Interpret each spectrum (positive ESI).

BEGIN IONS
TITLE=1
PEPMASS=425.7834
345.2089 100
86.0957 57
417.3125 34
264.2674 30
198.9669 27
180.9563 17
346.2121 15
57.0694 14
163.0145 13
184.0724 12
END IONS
Fragments with one fitting formula: 86.0957 C5H12N+, 57.0694 C4H9+. No formula scored well. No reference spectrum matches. Elutes at 1005 s.

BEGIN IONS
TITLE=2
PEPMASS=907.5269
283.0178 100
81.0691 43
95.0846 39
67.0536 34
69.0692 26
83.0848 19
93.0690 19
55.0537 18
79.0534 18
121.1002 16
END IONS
Probably PI 38:5, C47H81O13P, as [M+Na]+. Elutes at 1002 s.
Fragment ions: 55.0537 C4H7+; 67.0536 C5H7+; 69.0692 C5H9+; 79.0534 C6H7+; 81.0691 C6H9+; 83.0848 C6H11+; 93.0690 C7H9+; 95.0846 C7H11+; 121.1002 C9H13+; 283.0178 C6H13NaO9P+

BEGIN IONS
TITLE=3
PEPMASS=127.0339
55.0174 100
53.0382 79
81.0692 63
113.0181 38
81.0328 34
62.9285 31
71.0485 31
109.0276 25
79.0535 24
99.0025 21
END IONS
Mass differences fit C2H4 to 99.0025. Fragments with one fitting formula: 53.0382 C4H5+. No formula scored well. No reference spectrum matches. Elutes at 1003 s.

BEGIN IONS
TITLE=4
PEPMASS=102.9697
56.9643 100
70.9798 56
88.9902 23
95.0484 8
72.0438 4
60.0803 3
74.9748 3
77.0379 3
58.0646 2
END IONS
Reads as calcium adduct ion (CaCH3O3+). Elutes at 1003 s.

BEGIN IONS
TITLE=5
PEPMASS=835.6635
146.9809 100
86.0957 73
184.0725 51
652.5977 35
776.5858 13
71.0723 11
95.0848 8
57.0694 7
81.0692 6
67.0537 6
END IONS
Tentative composition C47H93N2NaO6P+. Elutes at 1004 s.
Fragment ions: 57.0694 C4H9+; 67.0537 C5H7+; 81.0692 C6H9+; 86.0957 C5H12N+; 95.0848 C7H11+; 146.9809 C2H5NaO4P+; 776.5858 C44H84NNaO6P+ (loss of C3H9N)

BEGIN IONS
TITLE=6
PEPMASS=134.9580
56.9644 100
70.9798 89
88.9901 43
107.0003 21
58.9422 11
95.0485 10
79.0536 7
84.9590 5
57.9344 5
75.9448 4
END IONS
No formula scored well. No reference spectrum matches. Elutes at 1004 s.

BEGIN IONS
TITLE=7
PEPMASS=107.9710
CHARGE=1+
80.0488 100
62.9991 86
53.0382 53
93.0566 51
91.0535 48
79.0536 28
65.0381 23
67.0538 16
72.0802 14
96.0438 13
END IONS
No formula scored well. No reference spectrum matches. Elutes at 1003 s.

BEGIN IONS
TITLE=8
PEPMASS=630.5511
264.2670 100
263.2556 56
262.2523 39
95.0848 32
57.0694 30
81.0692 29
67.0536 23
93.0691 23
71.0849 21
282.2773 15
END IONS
Fragments with one fitting formula: 95.0848 C7H11+, 93.0691 C7H9+, 81.0692 C6H9+, 71.0849 C5H11+, 67.0536 C5H7+, 57.0694 C4H9+. No formula scored well. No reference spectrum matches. Elutes at 1003 s.

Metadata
Mass spectrometer: Orbitrap Fusion Lumos
Study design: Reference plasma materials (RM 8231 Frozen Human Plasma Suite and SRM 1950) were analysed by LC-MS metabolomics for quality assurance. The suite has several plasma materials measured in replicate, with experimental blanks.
Run type: blank
Method: C18 HSS T3, positive mode
Title: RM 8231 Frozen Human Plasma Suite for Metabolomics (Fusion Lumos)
